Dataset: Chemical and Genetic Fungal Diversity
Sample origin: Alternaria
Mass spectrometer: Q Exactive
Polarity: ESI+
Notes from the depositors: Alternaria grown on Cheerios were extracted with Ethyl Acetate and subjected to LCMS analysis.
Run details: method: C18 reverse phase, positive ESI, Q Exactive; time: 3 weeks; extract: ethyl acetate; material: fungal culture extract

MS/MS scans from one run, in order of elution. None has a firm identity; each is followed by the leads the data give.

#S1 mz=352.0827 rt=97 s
118.0651 / 34, 130.0650 / 43 <C9H8N+>, 139.0721 / 24, 148.0757 / 34, 151.0723 / 30, 158.0247 / 84, 172.0750 / 27, 178.0420 / 54 <C10H9ClN+>, 190.0861 / 61 <C11H12NO2+>, 220.0826 / 23, 245.0245 / 63 <C10H11Cl2N2O+>, 257.0244 / 168 <C11H11Cl2N2O+>, 258.0082 / 29, 269.0237 / 32, 287.0349 / 919 <C12H13Cl2N2O2+>, 288.0379 / 73, 299.0349 / 999 <C13H13Cl2N2O2+>, 300.0383 / 98, 317.0455 / 184 <C13H15Cl2N2O3+>, 318.0490 / 23, 320.0561 / 87 <C12H16Cl2N3O3+>, 335.0558 / 34
-> Tentatively CC(=O)Nc1ccc(C(O)C(CO)NC(=O)C(Cl)Cl)cc1 (C13H16Cl2N2O4, [M+NH4]+). Likely class: Benzene and substituted derivatives. Estimated probability 0.67.
Chance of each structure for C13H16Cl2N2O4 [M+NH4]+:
- CC(=O)Nc1ccc(C(O)C(CO)NC(=O)C(Cl)Cl)cc1 (0.67)
- CC(=O)Nc1cccc(C(O)C(CO)NC(=O)C(Cl)Cl)c1 (in silico) (0.03)
- not listed (0.30)

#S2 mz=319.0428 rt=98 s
102.0914 / 193, 103.0948 / 79, 118.0652 / 259, 120.0576 / 155 <C8H8O+•>, 121.0285 / 92 <C7H5O2+>, 130.0653 / 242, 148.0758 / 129, 172.0756 / 100, 178.0420 / 122, 180.0393 / 119, 190.0863 / 196, 221.0421 / 77 <C9H10NaO5+>, 222.0499 / 483, 247.0213 / 292 <C10H8NaO6+>, 259.0219 / 410 <C11H8NaO6+>, 260.0043 / 80, 271.0214 / 119 <C12H8NaO6+>, 272.0809 / 203, 288.0384 / 131, 289.0320 / 999 <C12H10NaO7+>, 300.0381 / 98, 301.0318 / 916 <C13H10NaO7+>
-> Likely formula C13H12O8 ([M+Na]+, ion C13H12NaO8+). Estimated probability 0.74.

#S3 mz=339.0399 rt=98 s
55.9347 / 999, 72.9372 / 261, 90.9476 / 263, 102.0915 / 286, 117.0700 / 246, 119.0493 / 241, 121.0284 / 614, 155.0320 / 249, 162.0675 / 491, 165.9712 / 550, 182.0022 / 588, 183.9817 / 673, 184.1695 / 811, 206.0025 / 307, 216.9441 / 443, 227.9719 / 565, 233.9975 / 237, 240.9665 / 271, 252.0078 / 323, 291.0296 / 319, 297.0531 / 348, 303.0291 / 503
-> Reads as iron adduct ion (FeC13H17NO6+). Estimated probability 0.80.

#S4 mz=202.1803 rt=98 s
57.0702 / 112 <C4H9+>, 62.0603 / 866 <C2H8NO+>, 67.0545 / 71 <C5H7+>, 79.0544 / 70 <C6H7+>, 81.0699 / 144 <C6H9+>, 84.0808 / 412 <C5H10N+>, 85.0647 / 88 <C5H9O+>, 93.0700 / 76 <C7H9+>, 95.0855 / 85 <C7H11+>, 102.0914 / 245 <C5H12NO+>, 107.0856 / 98 <C8H11+>, 119.0856 / 62, 121.1013 / 62 <C9H13+>, 123.1169 / 199 <C9H15+>, 125.0961 / 91 <C8H13O+>, 130.0864 / 776 <C6H12NO2+>, 137.0963 / 76, 144.0809 / 116, 156.1019 / 310, 165.0912 / 105, 183.1018 / 115, 202.1803 / 999 <precursor>
-> Likely formula C11H23NO2 ([M+H]+, ion C11H24NO2+). Estimated probability 0.84.
Chance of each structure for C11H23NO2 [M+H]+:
- 4-Hydroxy-1-(2-hydroxyethyl)-2,2,6,6-tetramethylpiperidine, CC1(C)CC(O)CC(C)(C)N1CCO (0.07)
- N-(2-hydroxyethyl)nonanamide, CCCCCCCCC(=O)NCCO (0.03)
- not listed (0.90)

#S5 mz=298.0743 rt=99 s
55.9348 / 52, 81.0699 / 40, 86.0601 / 38, 95.0856 / 39, 130.0652 / 167 <C9H8N+>, 164.0527 / 45 <C9H10NS+>, 173.0837 / 65, 178.0419 / 104, 205.0812 / 63, 206.0637 / 382 <C11H12NOS+>, 210.0587 / 58 <C10H12NO2S+>, 215.0367 / 38, 234.0590 / 50 <C12H12NO2S+>, 237.1082 / 35, 252.0690 / 999 <C12H14NO3S+>, 253.0721 / 70, 257.0244 / 206, 258.0088 / 37, 279.2325 / 41, 280.0633 / 39, 281.0252 / 36, 298.0744 / 408 <precursor>
-> Likely formula C13H15NO5S ([M+H]+, ion C13H16NO5S+). Estimated probability 0.73.

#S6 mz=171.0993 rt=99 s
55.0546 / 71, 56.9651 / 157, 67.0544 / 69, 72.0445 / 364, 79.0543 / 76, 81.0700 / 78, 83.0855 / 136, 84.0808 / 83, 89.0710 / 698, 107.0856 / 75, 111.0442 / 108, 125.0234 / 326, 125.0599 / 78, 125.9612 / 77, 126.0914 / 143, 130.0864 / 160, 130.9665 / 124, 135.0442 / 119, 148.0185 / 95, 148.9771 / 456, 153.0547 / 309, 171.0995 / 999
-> Low-mass fragments fit 130.0864 C6H12NO2+, 126.0914 C7H12NO+, 125.0599 C7H9O2+, 111.0442 C6H7O2+. No confident formula. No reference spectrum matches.

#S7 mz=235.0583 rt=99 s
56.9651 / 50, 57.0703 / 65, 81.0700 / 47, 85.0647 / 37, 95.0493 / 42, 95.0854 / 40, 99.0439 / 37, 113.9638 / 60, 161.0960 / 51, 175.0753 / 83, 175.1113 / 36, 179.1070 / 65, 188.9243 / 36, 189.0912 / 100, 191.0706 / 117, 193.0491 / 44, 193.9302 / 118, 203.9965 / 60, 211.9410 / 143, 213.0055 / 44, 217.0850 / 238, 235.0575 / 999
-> Low-mass fragments fit 99.0439 C5H7O2+, 95.0854 C7H11+, 95.0493 C6H7O+, 85.0647 C5H9O+, 81.0700 C6H9+, 57.0703 C4H9+. No confident formula. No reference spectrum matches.

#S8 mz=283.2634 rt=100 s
56.9651 / 438, 57.0702 / 513 <C4H9+>, 69.0700 / 428 <C5H9+>, 71.0856 / 446 <C5H11+>, 81.0700 / 369 <C6H9+>, 83.0856 / 430 <C6H11+>, 85.1014 / 229 <C6H13+>, 89.0598 / 999, 95.0856 / 427 <C7H11+>, 97.1012 / 448 <C7H13+>, 107.0856 / 274 <C8H11+>, 121.1014 / 236 <C9H13+>, 133.0860 / 524, 135.1171 / 287 <C10H15+>, 149.1323 / 283 <C11H17+>, 211.0279 / 261, 219.0627 / 318, 237.0437 / 748, 239.1494 / 249, 243.0607 / 247, 247.2421 / 424 <C18H31+>, 255.0545 / 544
-> Likely formula C18H34O2 ([M+H]+, ion C18H35O2+). Estimated probability 0.76.

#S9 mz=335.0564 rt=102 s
86.0600 / 157 <C4H8NO+>, 118.0651 / 109 <C8H8N+>, 130.0651 / 148 <C9H8N+>, 139.0727 / 279, 148.0757 / 84 <C9H10NO+>, 172.0757 / 51 <C11H10NO+>, 178.0419 / 125 <C10H9ClN+>, 190.0867 / 111 <C11H12NO2+>, 208.9917 / 61 <C11H7Cl2+>, 245.0249 / 142 <C10H11Cl2N2O+>, 257.0244 / 293 <C11H11Cl2N2O+>, 258.0085 / 58 <C11H10Cl2NO2+>, 269.0237 / 64 <C12H11Cl2N2O+>, 270.0424 / 228, 287.0350 / 991 <C12H13Cl2N2O2+>, 288.0552 / 274, 289.0558 / 79, 293.0586 / 365 <C12H17Cl2NO3+•>, 294.0637 / 69, 299.0349 / 999 <C13H13Cl2N2O2+>, 300.0387 / 92, 311.0691 / 111
-> Likely formula C13H16Cl2N2O4 ([M+H]+, ion C13H17Cl2N2O4+). Estimated probability 0.87.
Chance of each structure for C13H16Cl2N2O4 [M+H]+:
- CC(=O)Nc1ccc(C(O)C(CO)NC(=O)C(Cl)Cl)cc1 (0.50)
- not listed (0.50)

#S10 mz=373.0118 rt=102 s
57.0339 / 45 <C3H5O+>, 79.0541 / 38 <C6H7+>, 83.0493 / 38 <C5H7O+>, 95.0492 / 68 <C6H7O+>, 101.0597 / 162 <C5H9O2+>, 105.0372 / 75, 111.0442 / 46 <C6H7O2+>, 114.0549 / 48 <C5H8NO2+>, 121.0286 / 128 <C7H5O2+>, 129.0546 / 210 <C6H9O3+>, 130.0498 / 182 <C5H8NO3+>, 130.0583 / 49, 135.0445 / 40 <C8H7O2+>, 147.0652 / 195 <C6H11O4+>, 148.0679 / 53, 149.0264 / 235, 152.1070 / 56 <C9H14NO+>, 196.0970 / 76 <C10H14NO3+>, 198.1129 / 50 <C10H16NO3+>, 218.1230 / 53, 228.1237 / 47, 373.0101 / 999 <precursor>
-> Likely formula C13H16Cl2N2O4 ([M+K]+, ion C13H16Cl2KN2O4+). Another ion of the same compound would help confirm this. Estimated probability 0.79.

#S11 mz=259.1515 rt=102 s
56.9651 / 119, 67.0545 / 88 <C5H7+>, 69.0336 / 55 <C4H5O+>, 95.0492 / 55, 111.0440 / 91, 113.0598 / 66, 121.0284 / 208, 121.0648 / 57, 137.0361 / 114, 151.0729 / 213, 163.0756 / 101, 165.0884 / 999 <C6H9N6+>, 174.0435 / 61, 183.0491 / 85, 195.0990 / 753 <C7H11N6O+>, 211.0644 / 64, 213.0072 / 74, 219.0623 / 66, 227.1249 / 270 <C8H15N6O2+>, 231.0656 / 142, 237.0439 / 213, 255.0543 / 135
-> Likely formula C9H18N6O3 ([M+H]+, ion C9H19N6O3+). Estimated probability 0.80.
Chance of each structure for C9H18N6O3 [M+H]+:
- COCNc1nc(NCOC)nc(NCOC)n1 (0.33)
- COCNc1nc(N)nc(N(COC)COC)n1 (0.09)
- 4-N,5-N,6-N-tris(methoxymethyl)triazine-4,5,6-triamine, COCNc1nnnc(NCOC)c1NCOC (0.06)
- not listed (0.52)

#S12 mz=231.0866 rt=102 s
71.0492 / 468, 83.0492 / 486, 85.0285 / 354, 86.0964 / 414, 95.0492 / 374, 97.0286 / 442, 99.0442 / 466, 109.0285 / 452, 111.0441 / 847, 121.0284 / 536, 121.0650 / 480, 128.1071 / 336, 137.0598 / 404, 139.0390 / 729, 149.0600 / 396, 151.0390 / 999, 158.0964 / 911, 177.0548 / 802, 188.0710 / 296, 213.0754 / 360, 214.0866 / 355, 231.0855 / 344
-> Mass differences fit H2O to 213.0754, 3 H2O to 177.0548, C5H8O4 to 99.0442, C6H10O4 to 85.0285. Low-mass fragments fit 139.0390 C7H7O3+, 121.0650 C8H9O+, 111.0441 C6H7O2+, 109.0285 C6H5O2+, 99.0442 C5H7O2+, 97.0286 C5H5O2+, 95.0492 C6H7O+, 85.0285 C4H5O2+, 83.0492 C5H7O+, 71.0492 C4H7O+. No confident formula. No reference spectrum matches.

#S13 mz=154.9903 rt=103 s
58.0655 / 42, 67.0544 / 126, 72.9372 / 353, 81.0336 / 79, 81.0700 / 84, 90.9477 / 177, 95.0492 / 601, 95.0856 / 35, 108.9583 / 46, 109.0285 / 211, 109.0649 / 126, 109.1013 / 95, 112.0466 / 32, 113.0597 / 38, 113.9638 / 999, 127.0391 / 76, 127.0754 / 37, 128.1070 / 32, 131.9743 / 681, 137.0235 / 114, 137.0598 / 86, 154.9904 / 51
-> Reads as iron adduct ion (FeC4H7N2O+). A better scan would help confirm this. Estimated probability 0.91.

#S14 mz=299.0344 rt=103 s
57.0702 / 20 <C4H9+>, 69.0700 / 17 <C5H9+>, 81.0698 / 21 <C6H9+>, 83.0856 / 17 <C6H11+>, 86.0601 / 87 <C4H8NO+>, 95.0855 / 27 <C7H11+>, 130.0652 / 154 <C9H8N+>, 131.0492 / 23 <C9H7O+>, 143.0730 / 29, 148.0755 / 32 <C9H10NO+>, 172.0757 / 31 <C11H10NO+>, 178.0419 / 143 <C10H9ClN+>, 189.1022 / 22 <C11H13N2O+>, 206.0637 / 59, 220.0526 / 43 <C12H11ClNO+>, 221.0478 / 35 <C11H10ClN2O+>, 252.0691 / 169, 253.0718 / 36, 257.0244 / 328 <C11H11Cl2N2O+>, 258.0067 / 55, 281.0237 / 48 <C13H11Cl2N2O+>, 299.0349 / 999 <precursor>
-> Likely formula C13H12Cl2N2O2 ([M+H]+, ion C13H13Cl2N2O2+). Estimated probability 0.82.

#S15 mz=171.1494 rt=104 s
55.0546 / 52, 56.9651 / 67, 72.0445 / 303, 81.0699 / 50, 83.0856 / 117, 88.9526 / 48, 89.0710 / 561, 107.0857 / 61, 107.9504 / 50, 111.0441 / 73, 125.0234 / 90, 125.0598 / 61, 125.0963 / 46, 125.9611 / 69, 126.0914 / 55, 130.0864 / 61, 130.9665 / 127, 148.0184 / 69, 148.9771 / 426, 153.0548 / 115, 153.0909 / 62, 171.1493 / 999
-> Likely formula C9H18N2O ([M+H]+, ion C9H19N2O+).

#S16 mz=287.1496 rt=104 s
69.0336 / 53 <C4H5O+>, 113.0598 / 999 <C6H9O2+>, 114.0628 / 30, 118.0652 / 271, 121.0284 / 69 <C7H5O2+>, 128.1070 / 35, 130.0654 / 33, 134.0842 / 25, 139.0390 / 21, 155.0605 / 24, 160.0758 / 24, 165.0546 / 21, 166.0420 / 29, 172.0758 / 29, 176.0941 / 41, 177.0549 / 22, 177.1024 / 63, 191.0371 / 51, 227.0145 / 52, 233.0479 / 35, 245.0243 / 179, 269.0246 / 70
-> Tentatively C=C(C)C(=O)OCCOCCOCCOC(=O)C(=C)C (C14H22O6, [M+H]+). Estimated probability 0.62.
Chance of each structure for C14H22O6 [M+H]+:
- C=C(C)C(=O)OCCOCCOCCOC(=O)C(=C)C (0.62)
- not listed (0.38)

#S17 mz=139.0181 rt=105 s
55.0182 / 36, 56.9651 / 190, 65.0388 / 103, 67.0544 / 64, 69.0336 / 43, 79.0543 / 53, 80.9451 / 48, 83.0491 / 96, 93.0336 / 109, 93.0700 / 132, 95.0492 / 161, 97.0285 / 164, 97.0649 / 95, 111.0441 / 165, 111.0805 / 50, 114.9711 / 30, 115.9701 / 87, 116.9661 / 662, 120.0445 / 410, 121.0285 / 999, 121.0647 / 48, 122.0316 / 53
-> Low-mass fragments fit 65.0388 C5H5+. No confident formula. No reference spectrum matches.

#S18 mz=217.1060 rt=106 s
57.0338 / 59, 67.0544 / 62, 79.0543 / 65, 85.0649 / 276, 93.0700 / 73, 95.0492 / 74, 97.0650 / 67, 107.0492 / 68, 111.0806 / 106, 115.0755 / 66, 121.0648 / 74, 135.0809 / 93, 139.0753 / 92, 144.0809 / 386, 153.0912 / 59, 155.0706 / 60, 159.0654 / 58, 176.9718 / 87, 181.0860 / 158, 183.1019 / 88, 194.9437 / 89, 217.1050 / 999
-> Mass differences fit 2 H2O to 181.0860, CH2O2 + H2O to 153.0912, C5H8O4 to 85.0649. Low-mass fragments fit 159.0654 C7H11O4+, 155.0706 C8H11O3+, 115.0755 C6H11O2+, 111.0806 C7H11O+, 97.0650 C6H9O+, 95.0492 C6H7O+, 93.0700 C7H9+, 85.0649 C5H9O+, 79.0543 C6H7+, 67.0544 C5H7+, 57.0338 C3H5O+. No confident formula. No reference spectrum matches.

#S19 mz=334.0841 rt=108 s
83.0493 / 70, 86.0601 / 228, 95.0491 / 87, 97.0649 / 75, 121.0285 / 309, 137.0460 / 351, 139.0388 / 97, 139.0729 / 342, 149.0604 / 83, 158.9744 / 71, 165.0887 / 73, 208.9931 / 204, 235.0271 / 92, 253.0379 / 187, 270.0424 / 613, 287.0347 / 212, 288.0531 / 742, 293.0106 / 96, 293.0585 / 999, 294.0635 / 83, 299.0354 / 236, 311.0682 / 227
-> Best ion formula, uncertain: C17H17ClNO4+.

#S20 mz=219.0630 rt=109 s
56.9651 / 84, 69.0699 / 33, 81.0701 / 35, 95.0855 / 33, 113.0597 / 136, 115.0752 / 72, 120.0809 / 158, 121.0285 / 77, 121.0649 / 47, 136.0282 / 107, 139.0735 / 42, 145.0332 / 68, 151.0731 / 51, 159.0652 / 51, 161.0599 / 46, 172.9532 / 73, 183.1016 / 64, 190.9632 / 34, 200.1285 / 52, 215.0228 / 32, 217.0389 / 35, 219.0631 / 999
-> Low-mass fragments fit 121.0649 C8H9O+, 115.0752 C6H11O2+, 113.0597 C6H9O2+, 95.0855 C7H11+, 81.0701 C6H9+, 69.0699 C5H9+. No confident formula. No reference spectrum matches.

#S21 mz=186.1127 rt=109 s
57.0702 / 999 <C4H9+>, 67.0544 / 326 <C5H7+>, 79.0543 / 279 <C6H7+>, 81.0699 / 964 <C6H9+>, 85.0285 / 573 <C4H5O2+>, 85.0649 / 181 <C5H9O+>, 93.0700 / 254 <C7H9+>, 95.0856 / 292 <C7H11+>, 97.1012 / 189 <C7H13+>, 102.0550 / 879 <C4H8NO2+>, 102.0915 / 906 <C5H12NO+>, 107.0856 / 329 <C8H11+>, 121.1012 / 697, 122.1047 / 169, 123.0805 / 469 <C8H11O+>, 123.1169 / 283, 125.0599 / 182 <C7H9O2+>, 125.0961 / 231 <C8H13O+>, 141.0911 / 229 <C8H13O2+>, 149.0961 / 272, 151.0753 / 208 <C9H11O2+>, 167.1068 / 627
-> Likely formula C9H15NO3 ([M+H]+, ion C9H16NO3+). Estimated probability 0.80.
Chance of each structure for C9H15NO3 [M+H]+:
- CC(=O)CC(=O)NC(=O)CC(C)C (in silico) (0.07)
- 2-methyl-N-(3-oxobutanoyl)butanamide, CCC(C)C(=O)NC(=O)CC(C)=O (0.06)
- N-(3-oxobutanoyl)pentanamide, CCCCC(=O)NC(=O)CC(C)=O (0.04)
- not listed (0.83)

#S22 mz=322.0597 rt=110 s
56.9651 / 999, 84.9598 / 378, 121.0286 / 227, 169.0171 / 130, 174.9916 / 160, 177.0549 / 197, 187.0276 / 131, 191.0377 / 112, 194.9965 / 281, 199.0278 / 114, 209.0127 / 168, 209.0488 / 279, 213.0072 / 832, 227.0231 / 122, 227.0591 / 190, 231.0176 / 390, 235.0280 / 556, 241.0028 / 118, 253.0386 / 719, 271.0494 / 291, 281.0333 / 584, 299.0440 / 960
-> Reads as calcium adduct ion (CaC13H16NO6+). Estimated probability 0.72.
